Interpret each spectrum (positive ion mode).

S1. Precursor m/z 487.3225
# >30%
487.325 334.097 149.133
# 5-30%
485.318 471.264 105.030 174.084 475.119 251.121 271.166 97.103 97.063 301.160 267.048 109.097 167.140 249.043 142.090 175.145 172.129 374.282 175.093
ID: Best ion formula, uncertain: C24H48NaO8+. This ion alone may not settle the call. Eluted at 5.4 min.

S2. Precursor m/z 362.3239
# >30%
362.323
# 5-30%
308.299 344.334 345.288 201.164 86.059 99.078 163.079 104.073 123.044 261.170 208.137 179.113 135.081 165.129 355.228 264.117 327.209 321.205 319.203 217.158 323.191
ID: Best ion formula, uncertain: C20H44NO4+. This scan alone may not settle the call. Eluted at 5.4 min.

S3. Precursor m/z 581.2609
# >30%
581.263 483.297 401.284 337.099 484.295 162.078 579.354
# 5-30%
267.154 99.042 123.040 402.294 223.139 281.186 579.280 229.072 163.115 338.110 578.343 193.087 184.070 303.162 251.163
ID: Best ion formula, uncertain: C24H46NaO12S+. This scan alone may not settle the call. Eluted at 5.4 min.

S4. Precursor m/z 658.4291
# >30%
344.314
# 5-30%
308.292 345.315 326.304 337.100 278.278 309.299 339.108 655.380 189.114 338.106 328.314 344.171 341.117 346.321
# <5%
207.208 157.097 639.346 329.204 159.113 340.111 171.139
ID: Tentative formulas, best first: C36H61NNaO8+ 0.09. Eluted at 5.5 min.

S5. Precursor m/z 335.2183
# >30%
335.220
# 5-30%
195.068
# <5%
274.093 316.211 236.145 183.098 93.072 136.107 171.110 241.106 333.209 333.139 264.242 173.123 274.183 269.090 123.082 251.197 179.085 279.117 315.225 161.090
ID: Best ion formula, uncertain: C20H31O4+. This scan alone may not settle the call. Eluted at 5.4 min.

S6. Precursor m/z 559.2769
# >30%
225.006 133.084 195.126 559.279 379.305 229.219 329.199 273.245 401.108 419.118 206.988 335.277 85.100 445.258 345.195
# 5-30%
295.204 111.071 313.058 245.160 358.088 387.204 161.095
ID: Likely formula C24H46O12S ([M+H]+, ion C24H47O12S+). This scan alone may not settle the call. Estimated probability 0.87. Eluted at 5.4 min.
Ranked candidates for C24H46O12S [M+H]+: CCCCCCCCCCOCCOCCOCCOCCOCCOC(=O)CC(C(=O)O)S(=O)(=O)O (in silico) 0.08; CCCCCCCCCCOCCOCCOCCOCCOCCOC(=O)C(CC(=O)O)S(=O)(=O)O (in silico) 0.04; not listed 0.88
Peaks: 559.279 C24H47O12S+ precursor; 445.258 C23H41O6S+ loss of CH6O6; 419.118 C14H27O12S+ loss of C10H20; 401.108 C14H25O11S+ loss of C10H22O; 387.204 C16H35O8S+ loss of C8H12O4; 379.305 C20H43O6+ loss of C4H4O6S; 313.058 C10H17O9S+; 295.204 C21H27O+; 225.006 C6H9O7S+; 161.095 C11H13O+; 133.084 C6H13O3+; 85.100 C6H13+

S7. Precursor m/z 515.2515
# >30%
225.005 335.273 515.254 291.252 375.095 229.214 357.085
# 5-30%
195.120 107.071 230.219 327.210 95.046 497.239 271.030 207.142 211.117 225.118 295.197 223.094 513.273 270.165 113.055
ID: Likely formula C22H42O11S ([M+H]+, ion C22H43O11S+). This scan alone may not settle the call. Estimated probability 0.72. Eluted at 5.3 min.
Peaks: 515.254 C22H43O11S+ precursor; 497.239 C22H41O10S+ loss of H2O; 375.095 C12H23O11S+ loss of C10H20; 357.085 C12H21O10S+ loss of C10H22O; 291.252 C16H35O4+; 271.030 C7H11O11+; 229.214 C14H29O2+; 225.005 C6H9O7S+; 223.094 C12H15O4+; 211.117 C8H19O6+; 207.142 C10H23O2S+; 195.120 C12H19S+; 107.071 C4H11O3+

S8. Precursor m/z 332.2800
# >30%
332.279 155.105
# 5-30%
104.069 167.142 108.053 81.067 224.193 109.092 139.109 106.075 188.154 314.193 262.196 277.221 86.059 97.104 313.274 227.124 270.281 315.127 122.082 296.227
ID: Best ion formula, uncertain: C18H38NO4+. Eluted at 5.4 min.

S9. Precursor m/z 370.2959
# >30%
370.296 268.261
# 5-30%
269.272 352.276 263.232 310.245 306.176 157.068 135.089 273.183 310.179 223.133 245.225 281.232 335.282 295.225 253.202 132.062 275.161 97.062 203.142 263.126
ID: Composition C21H40NO4+; not identified further. This scan alone may not settle the call. Eluted at 5.4 min.

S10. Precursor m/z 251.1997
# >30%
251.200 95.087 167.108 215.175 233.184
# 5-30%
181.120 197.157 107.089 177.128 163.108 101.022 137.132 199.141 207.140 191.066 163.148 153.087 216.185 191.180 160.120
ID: Likely formula C16H26O2 ([M+H]+, ion C16H27O2+). Eluted at 5.4 min.

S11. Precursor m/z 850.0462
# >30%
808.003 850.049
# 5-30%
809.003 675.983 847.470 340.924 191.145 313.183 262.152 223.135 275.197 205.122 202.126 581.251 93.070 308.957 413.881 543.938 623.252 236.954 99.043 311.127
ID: Precursor loses C3H6 to 808.003. By mass alone: 93.070 C7H9+. Eluted at 5.4 min.

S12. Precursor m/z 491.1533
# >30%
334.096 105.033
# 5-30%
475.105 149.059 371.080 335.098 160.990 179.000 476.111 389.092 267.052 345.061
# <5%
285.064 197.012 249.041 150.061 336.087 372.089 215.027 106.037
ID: Best ion formula, uncertain: C24H27O11+. This scan alone may not settle the call. Much of the strong signal is not assigned to this ion. Eluted at 5.5 min.

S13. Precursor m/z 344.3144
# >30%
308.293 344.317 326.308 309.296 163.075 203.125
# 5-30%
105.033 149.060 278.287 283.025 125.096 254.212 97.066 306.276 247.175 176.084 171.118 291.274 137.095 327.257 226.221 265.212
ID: Best ion formula, uncertain: C20H42NO3+. Eluted at 5.5 min.

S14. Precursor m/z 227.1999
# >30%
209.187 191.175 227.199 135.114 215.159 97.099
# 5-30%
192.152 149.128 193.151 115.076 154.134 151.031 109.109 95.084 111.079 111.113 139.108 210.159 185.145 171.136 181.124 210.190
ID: Likely formula C14H26O2 ([M+H]+, ion C14H27O2+). Much of the strong signal is not assigned to this ion. Eluted at 5.5 min.

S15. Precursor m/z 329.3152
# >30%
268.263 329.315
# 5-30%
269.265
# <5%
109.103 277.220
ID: Likely formula C19H40N2O2 ([M+H]+, ion C19H41N2O2+). This scan alone may not settle the call. Estimated probability 0.90. Eluted at 5.4 min.
Ranked candidates for C19H40N2O2 [M+H]+: N,N-dimethyl-3-(tetradecanoylamino)propan-1-amine oxide, CCCCCCCCCCCCCC(=O)NCCC[N+](C)(C)[O-] 0.42; not listed 0.58
Peaks: 329.315 C19H41N2O2+ precursor; 268.263 C17H34NO+ loss of C2H7NO

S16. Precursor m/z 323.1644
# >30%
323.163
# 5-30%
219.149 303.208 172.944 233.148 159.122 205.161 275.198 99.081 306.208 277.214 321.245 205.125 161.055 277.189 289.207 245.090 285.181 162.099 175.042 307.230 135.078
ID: Best ion formula, uncertain: C16H28NaO3S+. This ion alone may not settle the call. Much of the strong signal is not assigned to this ion. Eluted at 5.3 min.

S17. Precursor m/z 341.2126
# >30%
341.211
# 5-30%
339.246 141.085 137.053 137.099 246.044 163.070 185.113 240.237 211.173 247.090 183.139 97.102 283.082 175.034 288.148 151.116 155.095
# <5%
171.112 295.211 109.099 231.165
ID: Best ion formula, uncertain: C17H34NaO3S+. This ion alone may not settle the call. Eluted at 5.4 min.

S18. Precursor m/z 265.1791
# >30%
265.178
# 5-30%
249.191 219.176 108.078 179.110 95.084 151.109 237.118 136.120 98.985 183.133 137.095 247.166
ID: Best ion formula, uncertain: C16H25O3+. Eluted at 5.4 min.

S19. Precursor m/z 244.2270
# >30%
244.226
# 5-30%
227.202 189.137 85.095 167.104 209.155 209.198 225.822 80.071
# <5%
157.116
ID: Best ion formula, uncertain: C14H30NO2+. Eluted at 5.4 min.

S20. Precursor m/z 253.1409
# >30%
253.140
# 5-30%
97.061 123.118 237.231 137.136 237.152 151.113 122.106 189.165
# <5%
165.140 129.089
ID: Best ion formula, uncertain: C12H22NaO4+. This scan alone may not settle the call. Eluted at 5.3 min.

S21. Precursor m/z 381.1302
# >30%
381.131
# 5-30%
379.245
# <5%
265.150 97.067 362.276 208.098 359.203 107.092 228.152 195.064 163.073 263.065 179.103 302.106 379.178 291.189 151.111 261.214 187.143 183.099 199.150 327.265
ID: Best ion formula, uncertain: C20H22NaO6+. Eluted at 5.5 min.

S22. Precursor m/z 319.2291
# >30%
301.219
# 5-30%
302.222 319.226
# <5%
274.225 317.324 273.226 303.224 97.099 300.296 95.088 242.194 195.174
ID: Best ion formula, uncertain: C20H31O3+. This scan alone may not settle the call. Eluted at 5.4 min.

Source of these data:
Sample origin: Homo sapiens
Acquired on: maXis
Preparation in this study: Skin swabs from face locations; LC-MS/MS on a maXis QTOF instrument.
Time: day 1, 8 hours after first use
Treatment: Colgate facial cleanser
Material: facial skin swab
Project: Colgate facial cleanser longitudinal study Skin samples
